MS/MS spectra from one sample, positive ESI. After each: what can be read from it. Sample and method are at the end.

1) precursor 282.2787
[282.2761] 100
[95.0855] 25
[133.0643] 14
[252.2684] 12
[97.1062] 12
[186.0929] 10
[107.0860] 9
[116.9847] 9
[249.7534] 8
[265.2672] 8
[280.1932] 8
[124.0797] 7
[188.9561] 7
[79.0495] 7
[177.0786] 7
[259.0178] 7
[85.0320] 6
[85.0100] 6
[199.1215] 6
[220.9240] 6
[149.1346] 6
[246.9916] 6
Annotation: Losses from the precursor: CH2O to 252.2684. Fragments with one fitting formula: 95.0855 C7H11+. Formula candidates: C18H36NO+ (score 0.12, explains 26%). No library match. RT = 322 s

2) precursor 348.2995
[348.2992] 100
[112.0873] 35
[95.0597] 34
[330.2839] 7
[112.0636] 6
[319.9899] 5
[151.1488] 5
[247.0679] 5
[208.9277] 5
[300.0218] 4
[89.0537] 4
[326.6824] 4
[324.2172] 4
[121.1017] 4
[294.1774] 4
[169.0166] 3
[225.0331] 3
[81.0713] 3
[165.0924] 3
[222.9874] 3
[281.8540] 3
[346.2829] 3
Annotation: Best ion formula, uncertain: C21H38N3O+. (p = 0.58). RT = 322 s.
Assigned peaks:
95.0597 C5H7N2+
112.0873 C5H10N3+
121.1017 C9H13+
151.1488 C11H19+ loss of C10H19N3O
348.2992 C21H38N3O+ (precursor)

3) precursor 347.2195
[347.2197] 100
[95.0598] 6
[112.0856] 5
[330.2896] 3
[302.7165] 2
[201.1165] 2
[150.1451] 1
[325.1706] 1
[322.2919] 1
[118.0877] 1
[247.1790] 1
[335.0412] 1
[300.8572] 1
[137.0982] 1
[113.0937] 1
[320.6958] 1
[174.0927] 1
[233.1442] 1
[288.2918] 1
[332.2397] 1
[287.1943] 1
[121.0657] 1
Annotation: Fragments with one fitting formula: 95.0598 C5H7N2+. Formula: undetermined. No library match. RT = 325 s

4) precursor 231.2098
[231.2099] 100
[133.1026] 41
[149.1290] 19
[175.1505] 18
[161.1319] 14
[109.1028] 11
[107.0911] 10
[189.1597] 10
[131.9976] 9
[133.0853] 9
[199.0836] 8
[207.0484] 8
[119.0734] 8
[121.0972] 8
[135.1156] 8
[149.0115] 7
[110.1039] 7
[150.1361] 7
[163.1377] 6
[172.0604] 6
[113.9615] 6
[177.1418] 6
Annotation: Ion formula C17H27+; adduct and structure open. A better scan would help confirm this. RT = 325 s

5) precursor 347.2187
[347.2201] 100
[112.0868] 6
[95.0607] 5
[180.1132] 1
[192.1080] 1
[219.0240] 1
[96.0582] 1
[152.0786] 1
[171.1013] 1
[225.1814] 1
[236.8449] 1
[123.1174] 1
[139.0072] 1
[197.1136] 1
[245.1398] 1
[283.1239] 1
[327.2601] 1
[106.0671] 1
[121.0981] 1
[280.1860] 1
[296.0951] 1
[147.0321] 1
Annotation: Fragments with one fitting formula: 171.1013 C9H15O3+, 123.1174 C9H15+, 112.0868 C5H10N3+, 95.0607 C5H7N2+. Formula: undetermined. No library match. RT = 326 s

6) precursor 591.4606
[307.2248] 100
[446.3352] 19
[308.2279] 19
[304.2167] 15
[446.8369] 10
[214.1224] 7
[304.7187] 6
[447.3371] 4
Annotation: Best ion formula, uncertain: C34H64NaO6+. (p = 0.70). RT = 327 s.
Assigned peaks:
307.2248 C17H32NaO3+

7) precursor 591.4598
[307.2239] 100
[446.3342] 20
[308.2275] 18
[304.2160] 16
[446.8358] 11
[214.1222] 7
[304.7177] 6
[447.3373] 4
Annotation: Best ion formula, uncertain: C34H64NaO6+. (p = 0.70). RT = 328 s.
Assigned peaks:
307.2239 C17H32NaO3+

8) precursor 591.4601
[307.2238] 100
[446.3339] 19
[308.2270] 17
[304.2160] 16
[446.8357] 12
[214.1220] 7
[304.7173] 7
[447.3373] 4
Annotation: Best ion formula, uncertain: C34H64NaO6+. (p = 0.70). RT = 329 s.
Assigned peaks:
307.2238 C17H32NaO3+

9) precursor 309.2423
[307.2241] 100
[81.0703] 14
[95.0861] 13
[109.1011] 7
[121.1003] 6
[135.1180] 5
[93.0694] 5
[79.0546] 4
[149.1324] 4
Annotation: Best ion formula, uncertain: C19H33O3+. RT = 330 s

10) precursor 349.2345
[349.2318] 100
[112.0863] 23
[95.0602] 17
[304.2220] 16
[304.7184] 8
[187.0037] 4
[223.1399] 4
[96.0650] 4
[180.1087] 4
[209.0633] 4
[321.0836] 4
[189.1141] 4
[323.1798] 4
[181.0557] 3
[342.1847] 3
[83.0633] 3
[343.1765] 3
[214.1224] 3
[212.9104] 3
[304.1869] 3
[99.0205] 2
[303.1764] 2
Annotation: Fragments with one fitting formula: 112.0863 C5H10N3+, 95.0602 C5H7N2+. Formula: undetermined. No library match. RT = 331 s

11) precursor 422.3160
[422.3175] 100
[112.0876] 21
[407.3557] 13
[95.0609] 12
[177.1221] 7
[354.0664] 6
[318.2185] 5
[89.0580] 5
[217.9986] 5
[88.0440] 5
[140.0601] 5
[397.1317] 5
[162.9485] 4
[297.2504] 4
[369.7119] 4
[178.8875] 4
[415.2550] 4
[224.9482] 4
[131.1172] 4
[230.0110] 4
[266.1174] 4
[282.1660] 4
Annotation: Best ion formula, uncertain: C27H40N3O+. RT = 332 s

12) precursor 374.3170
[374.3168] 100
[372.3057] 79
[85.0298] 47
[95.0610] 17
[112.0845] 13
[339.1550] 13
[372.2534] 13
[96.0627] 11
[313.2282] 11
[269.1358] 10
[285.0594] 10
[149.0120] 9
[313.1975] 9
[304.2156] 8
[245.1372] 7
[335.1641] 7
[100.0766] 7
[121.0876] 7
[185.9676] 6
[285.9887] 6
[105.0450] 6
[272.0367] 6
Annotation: Fragments with one fitting formula: 105.0450 C6H5N2+, 95.0610 C5H7N2+. Formula: undetermined. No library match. RT = 332 s

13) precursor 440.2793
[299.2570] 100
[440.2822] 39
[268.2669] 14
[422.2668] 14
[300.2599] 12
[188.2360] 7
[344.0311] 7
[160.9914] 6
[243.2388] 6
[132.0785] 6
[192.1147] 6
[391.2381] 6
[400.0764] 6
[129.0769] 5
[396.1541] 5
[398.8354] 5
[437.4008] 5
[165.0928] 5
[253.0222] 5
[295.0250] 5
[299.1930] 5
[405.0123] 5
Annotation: Best ion formula, uncertain: C27H38NO4+. RT = 334 s

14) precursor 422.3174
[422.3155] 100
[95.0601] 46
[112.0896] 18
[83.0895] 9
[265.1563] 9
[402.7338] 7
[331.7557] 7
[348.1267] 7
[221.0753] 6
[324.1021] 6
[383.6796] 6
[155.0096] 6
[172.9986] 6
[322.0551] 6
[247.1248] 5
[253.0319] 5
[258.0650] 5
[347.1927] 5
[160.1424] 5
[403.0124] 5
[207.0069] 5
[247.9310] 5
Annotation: Fragments with one fitting formula: 95.0601 C5H7N2+. Formula: undetermined. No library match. RT = 334 s

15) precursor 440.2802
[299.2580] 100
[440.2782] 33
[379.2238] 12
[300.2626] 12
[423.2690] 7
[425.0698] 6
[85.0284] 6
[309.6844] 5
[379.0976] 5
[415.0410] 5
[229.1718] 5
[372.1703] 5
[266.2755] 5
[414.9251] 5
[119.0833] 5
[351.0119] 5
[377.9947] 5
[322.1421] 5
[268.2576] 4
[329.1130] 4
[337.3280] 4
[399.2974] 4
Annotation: Best ion formula, uncertain: C27H38NO4+. A better scan would help confirm this. RT = 335 s

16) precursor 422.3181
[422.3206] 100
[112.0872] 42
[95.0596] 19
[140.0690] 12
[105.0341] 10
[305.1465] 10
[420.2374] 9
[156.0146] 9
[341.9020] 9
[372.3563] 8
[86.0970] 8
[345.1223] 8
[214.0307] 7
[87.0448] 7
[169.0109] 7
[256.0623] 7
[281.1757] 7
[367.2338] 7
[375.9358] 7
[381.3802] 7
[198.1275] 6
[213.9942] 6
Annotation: Fragments with one fitting formula: 112.0872 C5H10N3+, 86.0970 C5H12N+. Formula: undetermined. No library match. RT = 335 s

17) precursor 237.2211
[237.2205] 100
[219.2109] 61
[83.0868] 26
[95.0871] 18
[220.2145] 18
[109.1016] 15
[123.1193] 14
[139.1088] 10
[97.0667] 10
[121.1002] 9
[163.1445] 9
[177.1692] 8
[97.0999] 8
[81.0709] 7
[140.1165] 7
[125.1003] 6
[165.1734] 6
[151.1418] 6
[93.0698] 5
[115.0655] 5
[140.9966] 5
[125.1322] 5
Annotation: Ion formula C16H29O+; adduct and structure open. RT = 338 s

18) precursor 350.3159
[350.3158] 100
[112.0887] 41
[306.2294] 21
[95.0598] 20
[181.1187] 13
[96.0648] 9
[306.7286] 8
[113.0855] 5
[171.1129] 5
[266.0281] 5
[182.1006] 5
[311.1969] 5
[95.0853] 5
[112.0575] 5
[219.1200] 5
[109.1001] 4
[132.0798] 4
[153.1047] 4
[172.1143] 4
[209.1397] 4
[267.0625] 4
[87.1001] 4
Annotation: [M+H]+ of C21H39N3O; a weak lead is histamine-C16:0, CCCCCCCCCCCCCCCC(=O)NCCc1ncc[nH]1 or something close to it. RT = 344 s

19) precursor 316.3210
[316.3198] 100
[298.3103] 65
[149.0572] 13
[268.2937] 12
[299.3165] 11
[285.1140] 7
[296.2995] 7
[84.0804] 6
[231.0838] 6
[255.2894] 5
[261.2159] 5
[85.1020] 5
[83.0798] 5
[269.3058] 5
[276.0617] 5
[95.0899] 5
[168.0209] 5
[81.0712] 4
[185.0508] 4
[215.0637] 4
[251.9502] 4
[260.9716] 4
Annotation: Ion C19H42NO2+, likely [M+H]+ of C19H41NO2; structure open. (p = 0.81). RT = 345 s.
Assigned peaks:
84.0804 C5H10N+
85.1020 C6H13+
298.3103 C19H40NO+ loss of H2O
316.3198 C19H42NO2+ (precursor)
Structure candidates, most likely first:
Isopropyl palmitate, CCCCCCCCCCCCCCCC(=O)OC(C)C as [M+NH4]+ 0.07
2-(methylamino)octadecane-1,3-diol, CCCCCCCCCCCCCCCC(O)C(CO)NC as [M+H]+ 0.03
2-(methylamino)octadecane-3,5-diol, CCCCCCCCCCCCCC(O)CC(O)C(C)NC as [M+H]+ 0.03
other 0.87

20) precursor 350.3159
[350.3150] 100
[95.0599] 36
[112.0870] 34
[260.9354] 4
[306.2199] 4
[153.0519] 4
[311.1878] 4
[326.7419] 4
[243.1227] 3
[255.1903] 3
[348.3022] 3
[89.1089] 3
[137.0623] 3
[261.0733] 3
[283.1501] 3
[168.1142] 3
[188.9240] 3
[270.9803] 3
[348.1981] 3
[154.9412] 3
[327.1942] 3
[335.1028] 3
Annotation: Best ion formula, uncertain: C21H40N3O+. Class: Fatty Acyls. (p = 0.65). RT = 345 s.
Assigned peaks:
95.0599 C5H7N2+
112.0870 C5H10N3+
350.3150 C21H40N3O+ (precursor)

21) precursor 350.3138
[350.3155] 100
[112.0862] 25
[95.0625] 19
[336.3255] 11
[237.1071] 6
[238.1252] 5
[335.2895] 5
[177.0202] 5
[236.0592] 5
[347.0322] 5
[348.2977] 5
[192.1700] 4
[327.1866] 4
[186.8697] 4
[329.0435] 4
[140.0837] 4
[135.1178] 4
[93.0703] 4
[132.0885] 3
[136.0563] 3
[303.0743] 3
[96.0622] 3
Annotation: Fragments with one fitting formula: 112.0862 C5H10N3+, 93.0703 C7H9+. Formula: undetermined. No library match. RT = 347 s

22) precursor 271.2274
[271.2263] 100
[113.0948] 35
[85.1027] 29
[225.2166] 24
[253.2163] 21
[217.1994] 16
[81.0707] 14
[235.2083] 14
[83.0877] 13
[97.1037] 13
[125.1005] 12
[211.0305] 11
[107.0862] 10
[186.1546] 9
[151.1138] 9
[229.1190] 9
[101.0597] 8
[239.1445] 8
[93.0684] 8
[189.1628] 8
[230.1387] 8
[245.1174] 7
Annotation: Best ion formula, uncertain: C16H31O3+. RT = 349 s

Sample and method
Species: Homo sapiens
Mass spectrometer: impact
Sample: extract: ethanol-water (9:1); material: feces; method: C18 reverse phase, ESI positive, Maxis Impact HD; clinical group: healthy; time: day 0
Project: Malawi Legume Study
